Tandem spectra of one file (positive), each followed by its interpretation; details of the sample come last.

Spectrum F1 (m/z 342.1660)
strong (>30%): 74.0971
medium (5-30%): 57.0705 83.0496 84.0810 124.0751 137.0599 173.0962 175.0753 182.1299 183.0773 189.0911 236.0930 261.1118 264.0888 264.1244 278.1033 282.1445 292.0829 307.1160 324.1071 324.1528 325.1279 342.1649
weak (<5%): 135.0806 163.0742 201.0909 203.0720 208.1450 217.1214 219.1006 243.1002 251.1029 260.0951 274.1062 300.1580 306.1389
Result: Best ion formula, uncertain: C15H24N3O6+. A better scan would help confirm this. Retention 197 s.
Annotated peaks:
  57.0705 C4H9+
  74.0971 C4H12N+
  83.0496 C5H7O+
  84.0810 C5H10N+
  124.0751 C7H10NO+
  135.0806 C9H11O+
  137.0599 C8H9O2+
  173.0962 C12H13O+
  175.0753 C11H11O2+
  182.1299 C9H16N3O+
  183.0773 C8H11N2O3+
  189.0911 C12H13O2+
  201.0909 C13H13O2+
  208.1450 C11H18N3O+
  236.0930 C12H14NO4+
  251.1029 C12H15N2O4+ (C3H9NO2 lost)
  261.1118 C13H15N3O3+•
  264.1244 C14H18NO4+ (CH6N2O2 lost)
  278.1033 C14H16NO5+ (CH8N2O lost)
  282.1445 C13H20N3O4+ (C2H4O2 lost)
  342.1649 C15H24N3O6+ precursor

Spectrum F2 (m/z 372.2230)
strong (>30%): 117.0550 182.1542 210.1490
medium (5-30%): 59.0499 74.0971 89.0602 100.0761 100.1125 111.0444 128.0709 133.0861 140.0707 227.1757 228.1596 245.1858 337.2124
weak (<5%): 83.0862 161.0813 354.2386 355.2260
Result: Best ion formula, uncertain: C15H34NO9+. Retention 199 s.
Annotated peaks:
  59.0499 C3H7O+
  83.0862 C6H11+
  89.0602 C4H9O2+
  111.0444 C6H7O2+
  117.0550 C5H9O3+
  133.0861 C6H13O3+
  161.0813 C7H13O4+
  182.1542 C11H20NO+
  210.1490 C12H20NO2+
  228.1596 C12H22NO3+

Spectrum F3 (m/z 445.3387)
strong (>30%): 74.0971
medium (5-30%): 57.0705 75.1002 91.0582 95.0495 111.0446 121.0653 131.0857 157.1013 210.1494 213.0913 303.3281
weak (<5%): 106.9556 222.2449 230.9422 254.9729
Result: Tentative formulas, best first: C22H45N4O5+ 0.37. By mass alone: 157.1013 C12H13+, 131.0857 C10H11+, 121.0653 C8H9O+, 111.0446 C6H7O2+, 95.0495 C6H7O+, 74.0971 C4H12N+, 57.0705 C4H9+. Retention 200 s.

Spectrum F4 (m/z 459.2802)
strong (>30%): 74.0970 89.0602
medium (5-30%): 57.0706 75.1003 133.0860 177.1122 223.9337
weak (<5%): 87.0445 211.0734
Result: [M+H]+ of C20H42O11, probably decaethylene glycol, OCCOCCOCCOCCOCCOCCOCCOCCOCCOCCO. Likely class: Organooxygen compounds. Retention 201 s.
Annotated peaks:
  57.0706 C4H9+
  87.0445 C4H7O2+
  89.0602 C4H9O2+ (*CCOCCO)
  133.0860 C6H13O3+ (*CCOCCOCCO)
  177.1122 C8H17O4+ (*CCOCCOCCOCCO)
Possible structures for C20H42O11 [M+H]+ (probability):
  decaethylene glycol, OCCOCCOCCOCCOCCOCCOCCOCCOCCOCCO (0.85)
  not listed (0.15)

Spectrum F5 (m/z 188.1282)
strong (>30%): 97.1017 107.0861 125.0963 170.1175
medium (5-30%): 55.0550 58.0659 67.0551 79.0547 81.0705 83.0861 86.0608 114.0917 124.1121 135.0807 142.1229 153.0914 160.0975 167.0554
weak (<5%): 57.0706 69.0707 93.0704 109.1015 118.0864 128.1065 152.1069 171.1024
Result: [M+H]+ of C9H17NO3; best candidate, uncertain: 9-amino-9-oxononanoic acid, NC(=O)CCCCCCCC(=O)O. Likely class: Fatty Acyls. Retention 201 s.
Annotated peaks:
  55.0550 C4H7+
  57.0706 C4H9+
  58.0659 C3H8N+
  67.0551 C5H7+
  69.0707 C5H9+
  79.0547 C6H7+
  81.0705 C6H9+
  83.0861 C6H11+
  86.0608 C4H8NO+
  93.0704 C7H9+ (C2H9NO3 lost)
  97.1017 C7H13+ (C2H5NO3 lost)
  107.0861 C8H11+ (CH7NO3 lost)
  109.1015 C8H13+ (CH5NO3 lost)
  114.0917 C6H12NO+ (C3H6O2 lost)
  118.0864 C5H12NO2+ (C4H6O lost)
  124.1121 C8H14N+ (CH2O2 + H2O lost)
  125.0963 C8H13O+ (CH5NO2 lost)
  128.1065 C7H14NO+ (C2H4O2 lost)
  135.0807 C9H11O+ (2 H2O + NH3 lost)
  142.1229 C8H16NO+ (CH2O2 lost)
  152.1069 C9H14NO+ (2 H2O lost)
  153.0914 C9H13O2+ (H2O + NH3 lost)
  160.0975 C7H14NO3+ (C2H4 lost)
  170.1175 C9H16NO2+ (H2O lost)
  171.1024 C9H15O3+ (NH3 lost)
Possible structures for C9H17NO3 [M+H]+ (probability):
  9-amino-9-oxononanoic acid, NC(=O)CCCCCCCC(=O)O (0.51)
  8-amino-7-oxononanoic acid, CC(N)C(=O)CCCCCC(=O)O (0.07)
  8-amino-2-methyl-8-oxooctanoic acid, CC(CCCCCC(N)=O)C(=O)O (0.05)
  not listed (0.37)

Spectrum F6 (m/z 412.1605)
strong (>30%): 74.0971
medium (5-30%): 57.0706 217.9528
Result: Best ion formula, uncertain: C19H26NO9+. Retention 203 s.
Annotated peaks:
  57.0706 C4H9+

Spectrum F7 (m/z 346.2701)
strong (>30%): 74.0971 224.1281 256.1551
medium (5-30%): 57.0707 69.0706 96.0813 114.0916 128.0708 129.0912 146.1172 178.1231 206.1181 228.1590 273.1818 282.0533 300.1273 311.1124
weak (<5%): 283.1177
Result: Best ion formula, uncertain: C17H36N3O4+. A better scan would help confirm this. Retention 207 s.
Annotated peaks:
  57.0707 C4H9+
  69.0706 C5H9+
  74.0971 C4H12N+
  96.0813 C6H10N+
  114.0916 C6H12NO+
  128.0708 C6H10NO2+
  129.0912 C7H13O2+
  146.1172 C7H16NO2+
  178.1231 C11H16NO+
  228.1590 C12H22NO3+
  273.1818 C13H25N2O4+ (C4H11N lost)

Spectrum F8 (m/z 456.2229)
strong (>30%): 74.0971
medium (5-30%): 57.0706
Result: Tentative formulas, best first: C22H34NO9+ 0.73. By mass alone: 74.0971 C4H12N+. Retention 208 s.

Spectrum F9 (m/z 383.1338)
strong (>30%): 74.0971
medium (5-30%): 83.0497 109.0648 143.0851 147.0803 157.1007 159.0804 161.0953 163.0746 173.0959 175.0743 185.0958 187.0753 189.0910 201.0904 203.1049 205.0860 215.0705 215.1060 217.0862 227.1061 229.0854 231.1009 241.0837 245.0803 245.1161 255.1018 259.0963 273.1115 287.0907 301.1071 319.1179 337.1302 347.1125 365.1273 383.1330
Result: Ion C18H23O9+, likely [M+H]+ of C18H22O9; structure open. Retention 208 s.

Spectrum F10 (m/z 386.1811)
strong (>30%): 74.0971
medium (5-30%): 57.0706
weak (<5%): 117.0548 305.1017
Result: Best ion formula, uncertain: C18H28NO8+. Retention 208 s.
Annotated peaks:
  57.0706 C4H9+
  74.0971 C4H12N+
  117.0548 C5H9O3+
  305.1017 C16H17O6+ (C2H11NO2 lost)

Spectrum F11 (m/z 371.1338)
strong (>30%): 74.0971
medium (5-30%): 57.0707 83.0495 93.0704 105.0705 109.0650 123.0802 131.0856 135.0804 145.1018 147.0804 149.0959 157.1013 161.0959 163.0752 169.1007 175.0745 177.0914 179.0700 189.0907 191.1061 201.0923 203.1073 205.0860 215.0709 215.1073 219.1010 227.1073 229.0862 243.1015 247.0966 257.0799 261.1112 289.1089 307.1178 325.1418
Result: The ion is C17H23O9+. Retention 209 s.
Annotated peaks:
  57.0707 C4H9+
  83.0495 C5H7O+
  93.0704 C7H9+
  105.0705 C8H9+
  109.0650 C7H9O+
  123.0802 C8H11O+
  131.0856 C10H11+
  135.0804 C9H11O+
  145.1018 C11H13+
  147.0804 C10H11O+
  149.0959 C10H13O+
  157.1013 C12H13+
  161.0959 C11H13O+
  163.0752 C10H11O2+
  169.1007 C13H13+
  177.0914 C11H13O2+
  179.0700 C10H11O3+
  189.0907 C12H13O2+
  191.1061 C12H15O2+
  201.0923 C13H13O2+
  203.1073 C13H15O2+
  205.0860 C12H13O3+
  215.1073 C14H15O2+
  227.1073 C15H15O2+
  229.0862 C14H13O3+
  243.1015 C15H15O3+
  247.0966 C14H15O4+
  307.1178 C16H19O6+ (CH2O2 + H2O lost)

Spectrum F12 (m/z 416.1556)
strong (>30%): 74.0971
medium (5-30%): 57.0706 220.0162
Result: Best ion formula, uncertain: C18H26NO10+. A better scan would help confirm this. Retention 209 s.
Annotated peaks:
  57.0706 C4H9+

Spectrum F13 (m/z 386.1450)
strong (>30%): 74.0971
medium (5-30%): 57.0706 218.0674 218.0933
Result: Best ion formula, uncertain: C17H24NO9+. A better scan would help confirm this. Retention 210 s.
Annotated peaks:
  57.0706 C4H9+
  218.0674 C8H12NO6+

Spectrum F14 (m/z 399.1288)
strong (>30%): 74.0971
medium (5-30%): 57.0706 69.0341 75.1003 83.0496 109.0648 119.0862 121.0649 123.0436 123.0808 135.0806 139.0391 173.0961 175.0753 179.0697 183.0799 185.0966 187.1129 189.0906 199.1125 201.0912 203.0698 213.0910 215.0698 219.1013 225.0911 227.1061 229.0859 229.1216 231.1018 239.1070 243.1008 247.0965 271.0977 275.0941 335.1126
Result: Ion C18H23O10+, likely [M+H]+ of C18H22O10; structure open. Much of the strong signal is not assigned to this ion. Retention 212 s.

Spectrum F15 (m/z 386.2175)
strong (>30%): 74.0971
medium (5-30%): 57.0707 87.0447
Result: Best ion formula, uncertain: C19H32NO7+. Retention 213 s.
Annotated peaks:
  57.0707 C4H9+
  87.0447 C4H7O2+

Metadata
Source given for the study: environmental samples
Acquired on: Q Exactive
This injection: method: LC-MS/MS positive mode, Q Exactive; depth: 95m; setting: shipboard incubation experiment; material: seawater dissolved organic matter (PPL extract); time: start (T0)
Study: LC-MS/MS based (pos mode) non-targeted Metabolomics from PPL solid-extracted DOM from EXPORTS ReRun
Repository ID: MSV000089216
